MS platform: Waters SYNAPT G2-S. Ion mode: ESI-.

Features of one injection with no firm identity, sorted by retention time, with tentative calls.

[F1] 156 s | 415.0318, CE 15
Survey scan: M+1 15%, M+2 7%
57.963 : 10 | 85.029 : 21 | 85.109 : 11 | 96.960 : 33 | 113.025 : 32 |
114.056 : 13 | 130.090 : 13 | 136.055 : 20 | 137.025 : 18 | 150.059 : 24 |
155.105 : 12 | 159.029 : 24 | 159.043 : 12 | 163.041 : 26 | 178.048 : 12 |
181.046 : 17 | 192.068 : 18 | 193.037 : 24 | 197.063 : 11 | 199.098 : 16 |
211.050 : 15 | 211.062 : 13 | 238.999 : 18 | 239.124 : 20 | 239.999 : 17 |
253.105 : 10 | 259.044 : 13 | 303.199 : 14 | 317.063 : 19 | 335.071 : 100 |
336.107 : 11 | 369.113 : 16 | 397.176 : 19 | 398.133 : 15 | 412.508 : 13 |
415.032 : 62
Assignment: Composition C14H16NaO11S-; not identified further. This ion alone may not settle the call.

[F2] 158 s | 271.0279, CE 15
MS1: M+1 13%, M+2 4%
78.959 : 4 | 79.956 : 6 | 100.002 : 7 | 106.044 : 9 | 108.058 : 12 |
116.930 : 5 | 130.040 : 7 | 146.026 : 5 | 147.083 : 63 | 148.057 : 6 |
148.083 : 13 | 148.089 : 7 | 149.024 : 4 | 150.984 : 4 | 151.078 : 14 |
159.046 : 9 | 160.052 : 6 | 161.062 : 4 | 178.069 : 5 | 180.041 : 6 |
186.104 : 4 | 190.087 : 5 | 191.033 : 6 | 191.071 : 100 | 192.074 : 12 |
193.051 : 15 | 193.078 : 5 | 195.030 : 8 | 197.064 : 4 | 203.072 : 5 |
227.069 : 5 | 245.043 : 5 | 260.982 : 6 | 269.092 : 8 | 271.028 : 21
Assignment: Ion formula probably C11H11O6S-. Confidence 0.80.
Fragment ions: m/z 271.028 C11H11O6S- precursor | m/z 195.030 C9H7O5- (C2H4OS lost) | m/z 193.051 C10H9O4- (CH2O2S lost) | m/z 191.071 C11H11O3- (SO3 lost) | m/z 161.062 C10H9O2- | m/z 159.046 C10H7O2- | m/z 151.078 C9H11O2- | m/z 149.024 C8H5O3-

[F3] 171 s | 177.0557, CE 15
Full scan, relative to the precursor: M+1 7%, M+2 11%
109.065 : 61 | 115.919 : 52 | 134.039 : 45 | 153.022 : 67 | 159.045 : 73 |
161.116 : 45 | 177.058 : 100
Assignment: Ion C10H9O3-, likely [M-H]- of C10H10O3; structure open. Confidence 0.74.
Ranked candidates for C10H10O3 [M-H]-: Isosclerone, O=C1CCC(O)c2cccc(O)c21 26% | none of these 74%
Fragment ions: m/z 177.058 C10H9O3- precursor | m/z 159.045 C10H7O2- (H2O lost)

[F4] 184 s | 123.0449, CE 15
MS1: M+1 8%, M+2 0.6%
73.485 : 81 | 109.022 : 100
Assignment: Ion formula probably C7H7O2-. Possibly formed in the source.

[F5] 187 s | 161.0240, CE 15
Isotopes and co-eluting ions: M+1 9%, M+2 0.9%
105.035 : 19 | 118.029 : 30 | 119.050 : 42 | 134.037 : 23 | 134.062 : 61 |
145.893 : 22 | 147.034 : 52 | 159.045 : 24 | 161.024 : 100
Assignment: Ion formula probably C9H5O3-. Much of the strong signal is not assigned to this ion.

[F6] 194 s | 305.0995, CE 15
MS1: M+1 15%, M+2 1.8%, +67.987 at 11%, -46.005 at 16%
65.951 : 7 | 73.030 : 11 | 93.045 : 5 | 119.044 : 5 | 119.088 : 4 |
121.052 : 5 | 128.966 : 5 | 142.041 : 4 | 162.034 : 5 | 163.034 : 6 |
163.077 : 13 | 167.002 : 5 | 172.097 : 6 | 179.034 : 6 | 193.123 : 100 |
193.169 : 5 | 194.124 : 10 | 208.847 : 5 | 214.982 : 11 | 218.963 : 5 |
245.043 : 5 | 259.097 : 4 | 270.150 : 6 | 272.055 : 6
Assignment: Candidate ion formulas, none certain: C12H21N2O3S2-, score 0.15. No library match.

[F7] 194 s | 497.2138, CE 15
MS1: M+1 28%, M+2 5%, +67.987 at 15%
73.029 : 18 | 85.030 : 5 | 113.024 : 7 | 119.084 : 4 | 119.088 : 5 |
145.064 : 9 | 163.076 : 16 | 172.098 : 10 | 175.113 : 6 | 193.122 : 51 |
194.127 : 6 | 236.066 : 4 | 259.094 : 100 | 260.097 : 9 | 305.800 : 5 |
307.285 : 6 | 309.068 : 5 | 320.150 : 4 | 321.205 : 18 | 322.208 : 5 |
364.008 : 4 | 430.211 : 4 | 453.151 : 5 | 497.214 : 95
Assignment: Candidate ion formulas, none certain: C23H33N2O10-, score 0.18. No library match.

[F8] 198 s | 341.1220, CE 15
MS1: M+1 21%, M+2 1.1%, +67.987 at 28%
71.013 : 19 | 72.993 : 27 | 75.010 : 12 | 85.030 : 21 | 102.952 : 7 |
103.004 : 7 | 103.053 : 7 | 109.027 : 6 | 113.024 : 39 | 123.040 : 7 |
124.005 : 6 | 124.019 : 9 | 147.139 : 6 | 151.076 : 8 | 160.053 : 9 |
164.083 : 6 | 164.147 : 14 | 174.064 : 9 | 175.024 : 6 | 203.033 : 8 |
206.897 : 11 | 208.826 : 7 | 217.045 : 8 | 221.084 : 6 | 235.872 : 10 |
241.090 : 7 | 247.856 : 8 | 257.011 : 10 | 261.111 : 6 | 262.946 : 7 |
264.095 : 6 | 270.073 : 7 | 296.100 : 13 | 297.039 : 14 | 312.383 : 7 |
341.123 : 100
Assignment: Ion formula probably C16H21O8-. This scan alone may not settle the call.

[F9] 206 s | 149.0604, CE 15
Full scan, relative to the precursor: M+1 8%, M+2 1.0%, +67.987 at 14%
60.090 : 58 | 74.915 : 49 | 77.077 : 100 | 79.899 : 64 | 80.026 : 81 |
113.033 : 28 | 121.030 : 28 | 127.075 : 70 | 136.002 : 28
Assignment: Ion C9H9O2-, likely [M-H]- of C9H10O2; structure open. Much of the strong signal is not assigned to this ion.

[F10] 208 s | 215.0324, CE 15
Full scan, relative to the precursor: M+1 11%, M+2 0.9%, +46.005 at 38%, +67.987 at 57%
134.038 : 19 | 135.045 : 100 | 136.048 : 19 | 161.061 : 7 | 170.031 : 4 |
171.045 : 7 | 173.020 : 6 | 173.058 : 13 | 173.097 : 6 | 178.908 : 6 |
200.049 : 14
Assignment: Ion formula probably C10H8NaO4-. This ion alone may not settle the call. Confidence 0.71.
Fragment ions: m/z 135.045 C8H7O2- (C2HNaO2 lost)

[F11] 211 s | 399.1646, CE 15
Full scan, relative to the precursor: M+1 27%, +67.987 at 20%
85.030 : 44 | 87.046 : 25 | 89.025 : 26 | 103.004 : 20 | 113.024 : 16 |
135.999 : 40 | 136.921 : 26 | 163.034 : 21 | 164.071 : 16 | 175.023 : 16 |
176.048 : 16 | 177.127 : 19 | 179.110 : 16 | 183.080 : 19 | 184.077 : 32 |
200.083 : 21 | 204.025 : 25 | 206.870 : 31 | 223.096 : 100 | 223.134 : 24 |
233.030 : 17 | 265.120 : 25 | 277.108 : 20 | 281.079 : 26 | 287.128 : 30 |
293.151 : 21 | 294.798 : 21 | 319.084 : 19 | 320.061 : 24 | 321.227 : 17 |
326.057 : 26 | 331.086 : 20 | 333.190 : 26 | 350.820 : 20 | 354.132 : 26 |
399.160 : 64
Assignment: Neutral losses: C6H8O6 to 223.134. No formula scored well. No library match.

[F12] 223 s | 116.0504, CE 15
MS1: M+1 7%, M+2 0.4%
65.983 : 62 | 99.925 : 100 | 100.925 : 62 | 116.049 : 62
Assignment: Ion formula probably C8H6N-. Much of the strong signal is not assigned to this ion.

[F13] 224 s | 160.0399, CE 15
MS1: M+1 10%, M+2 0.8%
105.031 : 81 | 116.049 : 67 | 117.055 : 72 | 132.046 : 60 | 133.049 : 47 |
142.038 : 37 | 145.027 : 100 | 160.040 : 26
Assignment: Ion C9H6NO2-, likely [M-H]- of C9H7NO2; structure open. Much of the strong signal is not assigned to this ion.

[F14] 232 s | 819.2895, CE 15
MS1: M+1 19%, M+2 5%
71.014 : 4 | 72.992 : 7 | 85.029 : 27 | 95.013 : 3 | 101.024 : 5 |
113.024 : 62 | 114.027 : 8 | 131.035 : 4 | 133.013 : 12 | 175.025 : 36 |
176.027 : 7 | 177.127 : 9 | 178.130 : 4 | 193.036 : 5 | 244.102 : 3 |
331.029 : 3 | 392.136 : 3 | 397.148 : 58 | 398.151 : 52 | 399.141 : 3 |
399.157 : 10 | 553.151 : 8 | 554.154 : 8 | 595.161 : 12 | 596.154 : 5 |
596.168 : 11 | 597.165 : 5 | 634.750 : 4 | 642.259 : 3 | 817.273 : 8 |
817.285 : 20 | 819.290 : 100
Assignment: No formula scored well. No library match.

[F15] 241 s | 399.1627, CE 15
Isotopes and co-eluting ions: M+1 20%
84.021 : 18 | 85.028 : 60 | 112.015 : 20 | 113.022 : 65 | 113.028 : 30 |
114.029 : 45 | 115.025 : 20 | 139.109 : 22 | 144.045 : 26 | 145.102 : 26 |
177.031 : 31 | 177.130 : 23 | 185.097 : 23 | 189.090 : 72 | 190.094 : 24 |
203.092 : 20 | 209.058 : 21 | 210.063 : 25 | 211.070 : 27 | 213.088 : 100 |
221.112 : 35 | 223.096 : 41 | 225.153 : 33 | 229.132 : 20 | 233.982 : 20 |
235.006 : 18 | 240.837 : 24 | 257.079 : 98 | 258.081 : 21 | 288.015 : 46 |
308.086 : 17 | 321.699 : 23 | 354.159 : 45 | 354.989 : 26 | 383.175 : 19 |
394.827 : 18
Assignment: No formula scored well. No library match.

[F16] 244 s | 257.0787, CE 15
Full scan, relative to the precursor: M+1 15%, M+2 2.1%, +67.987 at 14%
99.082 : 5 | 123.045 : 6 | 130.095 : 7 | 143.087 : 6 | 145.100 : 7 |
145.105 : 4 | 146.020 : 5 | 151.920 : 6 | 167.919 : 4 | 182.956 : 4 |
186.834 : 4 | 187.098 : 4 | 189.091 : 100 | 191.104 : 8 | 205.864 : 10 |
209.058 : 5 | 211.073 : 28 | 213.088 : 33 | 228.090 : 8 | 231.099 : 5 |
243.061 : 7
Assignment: Neutral losses: CO2 to 213.088, CH2O2 to 211.073. No formula scored well. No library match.
